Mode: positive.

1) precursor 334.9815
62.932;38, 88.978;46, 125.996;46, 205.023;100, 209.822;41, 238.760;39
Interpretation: Likely inorganic or metal-containing ion. Observed at 29.2 min. CE 23.

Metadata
Organism or sample type: Homo sapiens
Acquired on: Thermo Orbitrap Exploris 240
Material: cultured fibroblast cells
Time: 72 hours post infection
Treatment: HCMV infection (TB40/E-GFP)
Strain: HFF-hTERT fibroblasts
Sample metadata: chromatography: Reversed phase; Phenomenex Kinetex C18 (100 x 2.1mm,2.6um); sample source: Primary human fibroblast cells (HFF)
Dataset: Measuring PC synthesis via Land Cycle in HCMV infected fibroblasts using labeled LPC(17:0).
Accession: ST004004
